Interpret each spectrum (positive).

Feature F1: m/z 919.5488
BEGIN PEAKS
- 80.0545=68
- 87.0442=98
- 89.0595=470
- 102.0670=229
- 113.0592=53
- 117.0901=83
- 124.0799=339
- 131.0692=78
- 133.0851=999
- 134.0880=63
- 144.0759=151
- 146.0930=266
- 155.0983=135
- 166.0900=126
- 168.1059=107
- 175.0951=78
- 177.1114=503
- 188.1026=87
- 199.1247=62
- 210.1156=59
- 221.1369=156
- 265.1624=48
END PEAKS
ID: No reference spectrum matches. No confident formula. Low-mass fragments fit 133.0851 C6H13O3+, 117.0901 C6H13O2+, 113.0592 C6H9O2+, 89.0595 C4H9O2+. Commonly read as 133.0851 (polyethylene glycol unit), 89.0595 (polyethylene glycol unit), though other structures fit. RT = 4.8 min

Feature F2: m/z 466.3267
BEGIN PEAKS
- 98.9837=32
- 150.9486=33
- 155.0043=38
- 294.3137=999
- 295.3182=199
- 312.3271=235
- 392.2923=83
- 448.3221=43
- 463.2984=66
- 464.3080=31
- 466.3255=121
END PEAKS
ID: Likely the lipid LPE O-18:1 (C23H48NO6P, [M+H]+). A better scan would help confirm this. RT = 6.7 min.
Peak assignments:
  294.3137 C20H40N+ loss of C3H9O6P
  466.3255 C23H49NO6P+ precursor

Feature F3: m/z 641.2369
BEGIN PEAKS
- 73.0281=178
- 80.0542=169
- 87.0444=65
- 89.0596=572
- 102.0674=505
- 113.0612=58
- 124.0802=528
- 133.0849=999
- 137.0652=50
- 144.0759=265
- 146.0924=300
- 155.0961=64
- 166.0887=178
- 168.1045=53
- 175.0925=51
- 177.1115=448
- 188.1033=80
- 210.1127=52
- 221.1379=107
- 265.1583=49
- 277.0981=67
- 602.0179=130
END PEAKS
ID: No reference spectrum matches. No confident formula. Low-mass fragments fit 133.0849 C6H13O3+, 89.0596 C4H9O2+, 73.0281 C3H5O2+. Commonly read as 133.0849 (polyethylene glycol unit), 89.0596 (polyethylene glycol unit), though other structures fit. RT = 5.0 min

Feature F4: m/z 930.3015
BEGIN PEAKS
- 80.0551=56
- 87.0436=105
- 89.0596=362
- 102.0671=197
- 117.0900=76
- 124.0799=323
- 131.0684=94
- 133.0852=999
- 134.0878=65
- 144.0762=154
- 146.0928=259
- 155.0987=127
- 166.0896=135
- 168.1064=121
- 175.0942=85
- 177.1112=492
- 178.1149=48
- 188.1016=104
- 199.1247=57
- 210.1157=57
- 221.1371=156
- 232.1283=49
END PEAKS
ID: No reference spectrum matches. No confident formula. Low-mass fragments fit 133.0852 C6H13O3+, 117.0900 C6H13O2+, 89.0596 C4H9O2+, 87.0436 C4H7O2+. Commonly read as 133.0852 (polyethylene glycol unit), 89.0596 (polyethylene glycol unit), though other structures fit. RT = 4.8 min

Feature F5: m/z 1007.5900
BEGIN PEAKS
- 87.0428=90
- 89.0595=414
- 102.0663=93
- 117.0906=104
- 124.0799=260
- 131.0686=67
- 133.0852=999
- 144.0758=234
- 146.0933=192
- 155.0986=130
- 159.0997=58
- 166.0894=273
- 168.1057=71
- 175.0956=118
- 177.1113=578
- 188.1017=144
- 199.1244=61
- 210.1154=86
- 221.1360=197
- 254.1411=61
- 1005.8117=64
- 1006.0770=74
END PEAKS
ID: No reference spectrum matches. No confident formula. Low-mass fragments fit 133.0852 C6H13O3+, 117.0906 C6H13O2+, 89.0595 C4H9O2+. Commonly read as 133.0852 (polyethylene glycol unit), 89.0595 (polyethylene glycol unit), though other structures fit. RT = 4.9 min

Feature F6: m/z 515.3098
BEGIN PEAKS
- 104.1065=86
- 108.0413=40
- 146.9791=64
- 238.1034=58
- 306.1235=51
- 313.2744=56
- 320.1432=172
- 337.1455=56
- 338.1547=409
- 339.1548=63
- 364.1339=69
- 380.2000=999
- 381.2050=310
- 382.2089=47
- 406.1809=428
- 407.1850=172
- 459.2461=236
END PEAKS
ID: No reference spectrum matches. No confident formula. Precursor loses C4H8 to 459.2461. Low-mass fragments fit 104.1065 C5H14NO+. RT = 6.2 min

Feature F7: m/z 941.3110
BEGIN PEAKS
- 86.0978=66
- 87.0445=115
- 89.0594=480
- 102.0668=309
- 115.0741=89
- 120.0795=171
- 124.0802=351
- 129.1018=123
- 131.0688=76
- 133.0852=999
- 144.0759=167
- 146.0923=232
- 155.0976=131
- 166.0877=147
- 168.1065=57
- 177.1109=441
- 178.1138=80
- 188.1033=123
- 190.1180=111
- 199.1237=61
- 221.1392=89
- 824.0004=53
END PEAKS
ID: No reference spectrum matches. No confident formula. Low-mass fragments fit 133.0852 C6H13O3+, 129.1018 C6H13N2O+, 89.0594 C4H9O2+. Commonly read as 133.0852 (polyethylene glycol unit), 89.0594 (polyethylene glycol unit), though other structures fit. RT = 4.9 min

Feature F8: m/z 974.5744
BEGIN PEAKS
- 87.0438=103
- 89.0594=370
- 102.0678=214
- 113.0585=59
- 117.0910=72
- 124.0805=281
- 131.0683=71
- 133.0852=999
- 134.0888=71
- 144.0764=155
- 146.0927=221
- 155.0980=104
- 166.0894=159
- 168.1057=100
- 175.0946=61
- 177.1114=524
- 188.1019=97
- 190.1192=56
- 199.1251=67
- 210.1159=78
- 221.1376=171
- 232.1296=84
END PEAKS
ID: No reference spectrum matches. No confident formula. Low-mass fragments fit 133.0852 C6H13O3+, 89.0594 C4H9O2+, 87.0438 C4H7O2+. Commonly read as 133.0852 (polyethylene glycol unit), 89.0594 (polyethylene glycol unit), though other structures fit. RT = 4.9 min

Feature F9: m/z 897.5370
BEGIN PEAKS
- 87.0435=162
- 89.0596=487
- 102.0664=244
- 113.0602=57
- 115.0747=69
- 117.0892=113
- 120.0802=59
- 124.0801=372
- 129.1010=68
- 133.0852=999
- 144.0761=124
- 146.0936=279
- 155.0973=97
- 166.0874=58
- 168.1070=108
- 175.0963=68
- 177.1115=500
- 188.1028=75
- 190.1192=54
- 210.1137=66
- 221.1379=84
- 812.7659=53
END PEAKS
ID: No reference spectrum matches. No confident formula. Low-mass fragments fit 133.0852 C6H13O3+, 120.0802 C8H10N+, 115.0747 C6H11O2+, 89.0596 C4H9O2+, 87.0435 C4H7O2+. Commonly read as 133.0852 (polyethylene glycol unit), 89.0596 (polyethylene glycol unit), though other structures fit. RT = 4.9 min

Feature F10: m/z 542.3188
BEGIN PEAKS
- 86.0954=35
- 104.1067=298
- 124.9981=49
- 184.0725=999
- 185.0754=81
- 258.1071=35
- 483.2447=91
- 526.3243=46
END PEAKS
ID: Likely the lipid LPC 20:5 (C28H48NO7P, [M+H]+). RT = 6.1 min.
Peak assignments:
  104.1067 C5H14NO+
  184.0725 C5H15NO4P+

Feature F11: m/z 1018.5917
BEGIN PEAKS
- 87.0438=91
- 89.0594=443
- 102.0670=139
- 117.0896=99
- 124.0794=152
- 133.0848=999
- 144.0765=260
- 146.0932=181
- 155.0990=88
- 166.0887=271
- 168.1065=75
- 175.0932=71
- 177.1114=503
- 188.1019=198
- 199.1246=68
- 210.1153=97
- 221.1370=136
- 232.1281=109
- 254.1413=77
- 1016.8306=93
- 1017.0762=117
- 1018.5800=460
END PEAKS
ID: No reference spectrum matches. No confident formula. Low-mass fragments fit 133.0848 C6H13O3+, 89.0594 C4H9O2+, 87.0438 C4H7O2+. Commonly read as 133.0848 (polyethylene glycol unit), 89.0594 (polyethylene glycol unit), though other structures fit. RT = 4.9 min

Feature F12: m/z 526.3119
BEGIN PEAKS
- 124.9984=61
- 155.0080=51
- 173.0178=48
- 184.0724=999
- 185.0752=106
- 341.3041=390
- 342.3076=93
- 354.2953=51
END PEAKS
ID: Tentatively the lipid LPS 18:0 (C24H48NO9P, [M+H]+). RT = 6.5 min.
Peak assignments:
  124.9984 C2H6O4P+
  184.0724 C5H15NO4P+
  341.3041 C21H41O3+ loss of C3H8NO6P

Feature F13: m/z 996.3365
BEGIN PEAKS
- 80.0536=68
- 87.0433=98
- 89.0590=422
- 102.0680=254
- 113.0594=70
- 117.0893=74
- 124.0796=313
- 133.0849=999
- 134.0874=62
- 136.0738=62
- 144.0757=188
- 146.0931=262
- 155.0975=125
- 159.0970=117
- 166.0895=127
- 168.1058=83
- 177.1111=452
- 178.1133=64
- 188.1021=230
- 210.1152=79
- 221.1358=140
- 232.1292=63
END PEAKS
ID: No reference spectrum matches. No confident formula. Low-mass fragments fit 133.0849 C6H13O3+, 113.0594 C6H9O2+, 89.0590 C4H9O2+, 87.0433 C4H7O2+. Commonly read as 133.0849 (polyethylene glycol unit), 89.0590 (polyethylene glycol unit), though other structures fit. RT = 4.9 min

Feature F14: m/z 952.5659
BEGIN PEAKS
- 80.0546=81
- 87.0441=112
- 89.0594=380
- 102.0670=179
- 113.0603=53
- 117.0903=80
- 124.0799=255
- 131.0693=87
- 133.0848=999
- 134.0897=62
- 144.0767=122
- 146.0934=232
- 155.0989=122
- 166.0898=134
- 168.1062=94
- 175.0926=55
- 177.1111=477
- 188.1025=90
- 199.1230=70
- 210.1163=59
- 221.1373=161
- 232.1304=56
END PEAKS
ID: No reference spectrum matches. No confident formula. Low-mass fragments fit 133.0848 C6H13O3+, 117.0903 C6H13O2+, 89.0594 C4H9O2+, 87.0441 C4H7O2+. Commonly read as 133.0848 (polyethylene glycol unit), 89.0594 (polyethylene glycol unit), though other structures fit. RT = 4.9 min

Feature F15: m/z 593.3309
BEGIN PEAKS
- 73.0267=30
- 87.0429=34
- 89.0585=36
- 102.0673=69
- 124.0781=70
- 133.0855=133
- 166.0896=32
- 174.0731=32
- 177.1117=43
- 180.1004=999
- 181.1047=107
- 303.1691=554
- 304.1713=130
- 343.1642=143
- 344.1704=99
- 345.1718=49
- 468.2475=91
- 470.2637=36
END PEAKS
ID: Tentatively Urobilinogen, CCC1=C(C)C(Cc2[nH]c(Cc3[nH]c(CC4NC(=O)C(C)=C4CC)c(C)c3CCC(=O)O)c(CCC(=O)O)c2C)NC1=O (C33H44N4O6, [M+H]+). RT = 5.2 min.
Possible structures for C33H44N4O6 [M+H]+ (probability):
  Urobilinogen, CCC1=C(C)C(Cc2[nH]c(Cc3[nH]c(CC4NC(=O)C(C)=C4CC)c(C)c3CCC(=O)O)c(CCC(=O)O)c2C)NC1=O (0.59)
  CCC1=C(C)C(Cc2[nH]c(Cc3[nH]c(CC4NC(=O)C(CC)=C4C)c(C)c3CCC(=O)O)c(CCC(=O)O)c2C)NC1=O (0.08)
  not listed (0.33)
Peak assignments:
  180.1004 C10H14NO2+
  303.1691 C17H23N2O3+
  343.1642 C19H23N2O4+
  468.2475 C26H34N3O5+ loss of C7H11NO

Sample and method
Species: Homo sapiens
Mass spectrometer: impact
Run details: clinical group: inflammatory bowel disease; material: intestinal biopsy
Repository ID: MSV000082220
